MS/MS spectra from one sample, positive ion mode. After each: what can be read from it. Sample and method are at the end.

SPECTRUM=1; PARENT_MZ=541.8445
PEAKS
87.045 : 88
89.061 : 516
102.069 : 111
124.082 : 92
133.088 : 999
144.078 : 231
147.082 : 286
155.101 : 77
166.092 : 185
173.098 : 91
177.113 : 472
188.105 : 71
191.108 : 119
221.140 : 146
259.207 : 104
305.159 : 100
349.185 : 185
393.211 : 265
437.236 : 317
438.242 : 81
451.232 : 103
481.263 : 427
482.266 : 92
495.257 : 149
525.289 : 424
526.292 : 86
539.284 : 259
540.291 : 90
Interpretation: By mass alone: 89.061 C4H9O2+, 87.045 C4H7O2+. Often a marker: 89.061 (polyethylene glycol unit); isomers are possible. No formula scored well. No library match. RT 368 s.

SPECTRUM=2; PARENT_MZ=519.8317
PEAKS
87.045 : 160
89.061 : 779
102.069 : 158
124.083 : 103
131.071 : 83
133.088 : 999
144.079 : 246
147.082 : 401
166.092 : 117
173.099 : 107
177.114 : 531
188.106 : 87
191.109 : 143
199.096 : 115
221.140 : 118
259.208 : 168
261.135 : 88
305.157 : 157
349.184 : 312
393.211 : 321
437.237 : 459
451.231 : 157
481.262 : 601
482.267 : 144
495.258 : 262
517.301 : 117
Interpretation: By mass alone: 89.061 C4H9O2+, 87.045 C4H7O2+. Often a marker: 89.061 (polyethylene glycol unit); isomers are possible. No formula scored well. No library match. RT 369 s.

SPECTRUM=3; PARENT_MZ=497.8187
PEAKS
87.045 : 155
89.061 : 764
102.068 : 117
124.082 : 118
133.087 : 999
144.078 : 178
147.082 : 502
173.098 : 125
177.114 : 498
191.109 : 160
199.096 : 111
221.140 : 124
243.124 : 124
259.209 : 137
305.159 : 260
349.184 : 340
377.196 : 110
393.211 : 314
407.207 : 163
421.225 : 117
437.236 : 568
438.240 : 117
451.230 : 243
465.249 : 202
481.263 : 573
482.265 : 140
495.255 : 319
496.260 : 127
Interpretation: By mass alone: 89.061 C4H9O2+, 87.045 C4H7O2+. Often a marker: 89.061 (polyethylene glycol unit); isomers are possible. No formula scored well. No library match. RT 369 s.

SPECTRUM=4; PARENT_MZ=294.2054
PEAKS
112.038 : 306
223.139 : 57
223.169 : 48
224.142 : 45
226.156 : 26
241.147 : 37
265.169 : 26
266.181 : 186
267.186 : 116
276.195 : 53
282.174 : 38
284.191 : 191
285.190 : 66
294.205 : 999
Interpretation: [M+Na]+ of C15H29NO3; probably N-Dodecanoyl-N-methylglycine, CCCCCCCCCCCC(=O)N(C)CC(=O)O or a near isomer. RT 372 s.

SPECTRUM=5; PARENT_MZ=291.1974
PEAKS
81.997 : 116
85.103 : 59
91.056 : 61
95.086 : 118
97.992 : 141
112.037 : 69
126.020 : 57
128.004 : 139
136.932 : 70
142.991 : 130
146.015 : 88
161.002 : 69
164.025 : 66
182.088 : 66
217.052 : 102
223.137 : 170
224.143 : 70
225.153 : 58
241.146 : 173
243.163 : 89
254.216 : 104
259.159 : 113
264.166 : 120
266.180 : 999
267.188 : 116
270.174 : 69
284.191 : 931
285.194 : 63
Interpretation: Mass differences fit C5H8 to 223.137. By mass alone: 95.086 C7H11+, 91.056 C7H7+. No formula scored well. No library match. RT 377 s.

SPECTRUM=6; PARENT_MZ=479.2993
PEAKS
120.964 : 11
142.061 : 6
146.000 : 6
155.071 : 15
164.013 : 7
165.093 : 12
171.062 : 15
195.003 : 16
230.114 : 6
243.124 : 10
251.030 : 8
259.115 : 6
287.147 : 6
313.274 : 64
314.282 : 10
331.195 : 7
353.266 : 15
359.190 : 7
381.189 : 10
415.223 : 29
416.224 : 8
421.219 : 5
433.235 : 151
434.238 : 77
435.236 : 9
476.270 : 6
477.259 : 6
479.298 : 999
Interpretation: Ion formula C25H44NaO7+; adduct and structure open. Another ion of the same compound would help confirm this. RT 382 s.

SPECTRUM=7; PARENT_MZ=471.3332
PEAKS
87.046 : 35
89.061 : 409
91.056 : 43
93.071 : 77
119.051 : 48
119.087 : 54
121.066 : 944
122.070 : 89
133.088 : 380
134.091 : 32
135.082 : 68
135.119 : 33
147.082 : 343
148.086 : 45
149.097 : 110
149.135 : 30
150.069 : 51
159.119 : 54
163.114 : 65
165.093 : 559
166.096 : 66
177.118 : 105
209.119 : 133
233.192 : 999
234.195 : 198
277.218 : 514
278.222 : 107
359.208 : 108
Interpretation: [M+H]+ of C26H46O7; best candidate, uncertain: CC(C)(C)CC(C)(C)c1ccc(OCCOCCOCCOCCOCCOCCO)cc1. Class: Benzene and substituted derivatives. Confidence 0.64. RT 395 s.
Candidates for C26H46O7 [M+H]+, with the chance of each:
CC(C)(C)CC(C)(C)c1ccc(OCCOCCOCCOCCOCCOCCO)cc1, p=0.64
none of these, p=0.36
Annotated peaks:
91.056 C7H7+
93.071 C7H9+
119.051 C8H7O+
119.087 C9H11+
121.066 C8H9O+
135.082 C9H11O+
147.082 C10H11O+
149.097 C10H13O+
159.119 C12H15+
163.114 C11H15O+
165.093 C10H13O2+
209.119 C12H17O3+
233.192 C16H25O+
277.218 C18H29O2+
359.208 C18H31O7+

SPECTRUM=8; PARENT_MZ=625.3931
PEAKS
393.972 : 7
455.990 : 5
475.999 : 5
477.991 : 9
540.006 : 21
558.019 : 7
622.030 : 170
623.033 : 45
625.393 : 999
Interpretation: Ion formula C32H58NaO10+; adduct and structure open. Another ion of the same compound would help confirm this. RT 399 s.

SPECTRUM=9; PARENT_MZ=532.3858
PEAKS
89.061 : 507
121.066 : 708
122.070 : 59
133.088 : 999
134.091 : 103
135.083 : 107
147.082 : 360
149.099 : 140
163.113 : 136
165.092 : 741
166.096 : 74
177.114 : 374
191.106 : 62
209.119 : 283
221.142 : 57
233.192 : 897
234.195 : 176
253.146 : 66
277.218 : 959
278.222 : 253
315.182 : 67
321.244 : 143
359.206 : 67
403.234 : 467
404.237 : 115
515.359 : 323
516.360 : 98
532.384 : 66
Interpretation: [M+NH4]+ of C28H50O8, probably CC(C)(C)CC(C)(C)c1ccc(OCCOCCOCCOCCOCCOCCOCCO)cc1. Class: Benzene and substituted derivatives. Confidence 0.76. RT 400 s.
Candidates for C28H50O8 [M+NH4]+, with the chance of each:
CC(C)(C)CC(C)(C)c1ccc(OCCOCCOCCOCCOCCOCCOCCO)cc1, p=0.76
none of these, p=0.24
Annotated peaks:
121.066 C8H9O+
135.083 C9H11O+
147.082 C10H11O+
149.099 C10H13O+
163.113 C11H15O+
165.092 C10H13O2+
209.119 C12H17O3+
221.142 C10H21O5+ (*CCOCCOCCOCCOCCO)
233.192 C16H25O+ (*CCOc1ccc(C(C)(C)CC(C)(C)C)cc1)
253.146 C14H21O4+
277.218 C18H29O2+ (*CCOCCOc1ccc(C(C)(C)CC(C)(C)C)cc1)
315.182 C16H27O6+
403.234 C20H35O8+ (*c1ccc(OCCOCCOCCOCCOCCOCCOCCO)cc1)
515.359 C28H51O8+ loss of NH3
532.384 C28H54NO8+ (precursor)

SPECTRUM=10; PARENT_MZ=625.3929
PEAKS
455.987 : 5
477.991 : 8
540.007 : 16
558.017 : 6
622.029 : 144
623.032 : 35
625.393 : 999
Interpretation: Ion formula C32H58NaO10+; adduct and structure open. Another ion of the same compound would help confirm this. RT 400 s.

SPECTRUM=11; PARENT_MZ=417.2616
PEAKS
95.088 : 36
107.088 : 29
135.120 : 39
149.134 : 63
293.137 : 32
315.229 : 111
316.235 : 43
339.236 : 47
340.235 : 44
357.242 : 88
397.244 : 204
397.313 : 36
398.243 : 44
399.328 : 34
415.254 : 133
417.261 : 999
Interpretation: Mass differences fit C2H4O2 to 357.242. By mass alone: 149.134 C11H17+. No formula scored well. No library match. RT 412 s.

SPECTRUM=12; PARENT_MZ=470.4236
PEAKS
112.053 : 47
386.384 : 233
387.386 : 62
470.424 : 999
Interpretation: Ion formula probably C28H56NO4+. A better scan would help confirm this. Confidence 0.69. RT 446 s.
Annotated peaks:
386.384 C27H48N+ loss of CH8O4
470.424 C28H56NO4+ (precursor)

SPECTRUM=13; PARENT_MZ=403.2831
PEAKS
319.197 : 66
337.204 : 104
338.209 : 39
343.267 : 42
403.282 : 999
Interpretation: Ion formula probably C23H40NaO4+. A better scan would help confirm this. RT 474 s.

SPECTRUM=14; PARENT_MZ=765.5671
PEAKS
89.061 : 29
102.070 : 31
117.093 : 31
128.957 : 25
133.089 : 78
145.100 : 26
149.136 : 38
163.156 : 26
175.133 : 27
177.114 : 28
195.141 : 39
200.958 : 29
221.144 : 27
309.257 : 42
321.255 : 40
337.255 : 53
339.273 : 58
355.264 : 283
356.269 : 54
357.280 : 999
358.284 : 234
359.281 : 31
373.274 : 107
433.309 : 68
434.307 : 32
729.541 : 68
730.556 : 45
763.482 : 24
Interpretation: C48H77O7+; most likely C48H76O7 as [M+H]+. No structure assigned. Class: Steroids and steroid derivatives. Confidence 0.77. RT 507 s.
Candidates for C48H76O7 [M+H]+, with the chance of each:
CC(CCC(=O)OC1CCC2(C)C(CCC3C2CC(O)C2(C)C(C(C)CCC(=O)O)CCC32)C1)C1CCC2C3CCC4CC(O)CCC4(C)C3CC(=O)C12C, p=0.19
CC(CCC(=O)OC1CCC2(C)C(C1)CC(O)C1C2CCC2(C)C(C(C)CCC(=O)O)CCC12)C1CCC2C3C(=O)CC4CC(O)CCC4(C)C3CCC12C, p=0.16
CC(CCC(=O)O)C1CCC2C3C(O)CC4CC(OC(=O)CCC(C)C5CCC6C7CCC8CC(O)CCC8(C)C7CC(=O)C56C)CCC4(C)C3CCC12C (in silico), p=0.03
none of these, p=0.62
Annotated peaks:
337.255 C24H33O+
339.273 C24H35O+
355.264 C24H35O2+
357.280 C24H37O2+
373.274 C24H37O3+

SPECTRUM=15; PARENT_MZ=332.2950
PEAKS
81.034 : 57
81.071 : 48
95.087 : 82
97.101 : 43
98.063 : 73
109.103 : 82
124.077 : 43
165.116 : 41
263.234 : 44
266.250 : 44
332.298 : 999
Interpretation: Tentatively the lipid FA 18:3 amide of pyrrolidine (C22H37NO, [M+H]+). A better scan would help confirm this. Confidence 0.51. RT 512 s.
Annotated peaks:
81.034 C5H5O+
81.071 C6H9+
95.087 C7H11+
109.103 C8H13+
124.077 C7H10NO+
266.250 C17H32NO+ loss of C5H6
332.298 C22H38NO+ (precursor)

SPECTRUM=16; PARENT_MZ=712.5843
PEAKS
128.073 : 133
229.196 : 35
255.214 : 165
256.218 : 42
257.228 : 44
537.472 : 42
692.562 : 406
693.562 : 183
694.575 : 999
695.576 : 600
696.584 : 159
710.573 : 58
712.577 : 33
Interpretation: Ion formula probably C46H79ClNO2+. Confidence 0.56. RT 515 s.
Annotated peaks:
255.214 C19H27+
257.228 C19H29+
537.472 C37H61O2+
694.575 C46H77ClNO+ loss of H2O

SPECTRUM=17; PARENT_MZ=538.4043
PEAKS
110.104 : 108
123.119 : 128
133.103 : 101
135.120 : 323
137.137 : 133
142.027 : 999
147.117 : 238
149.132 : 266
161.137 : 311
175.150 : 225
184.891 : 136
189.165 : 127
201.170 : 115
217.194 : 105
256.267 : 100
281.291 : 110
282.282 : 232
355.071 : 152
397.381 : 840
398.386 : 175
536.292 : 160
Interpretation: Ion formula probably C31H57NO4P+. A better scan would help confirm this. RT 524 s.

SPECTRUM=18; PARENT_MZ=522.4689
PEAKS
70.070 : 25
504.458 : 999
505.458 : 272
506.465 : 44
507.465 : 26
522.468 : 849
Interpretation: Mass differences fit H2O to 504.458. Ranked ion formulas (unconfirmed): C36H60NO+ 0.85. Top candidate: [M+H]+ of C36H59NO. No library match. RT 533 s.

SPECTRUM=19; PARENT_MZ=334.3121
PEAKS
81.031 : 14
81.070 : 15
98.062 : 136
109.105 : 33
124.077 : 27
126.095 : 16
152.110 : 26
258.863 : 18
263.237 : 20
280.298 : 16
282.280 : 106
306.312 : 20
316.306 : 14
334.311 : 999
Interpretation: Ion formula C22H40NO+; adduct and structure open. RT 539 s.

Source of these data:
Sample origin: Homo sapiens
MS platform: maXis
Preparation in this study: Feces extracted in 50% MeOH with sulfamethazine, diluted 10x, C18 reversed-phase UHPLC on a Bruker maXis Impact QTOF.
Sample metadata: method: C18 RP-UHPLC, Bruker maXis Impact; treatment: no buffer; material: feces; extract: 50% methanol; clinical group: HIV infection with opioid and methamphetamine addiction
Study: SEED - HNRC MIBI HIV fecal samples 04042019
Keywords: CMI, SEED, HIV, fecal, Human
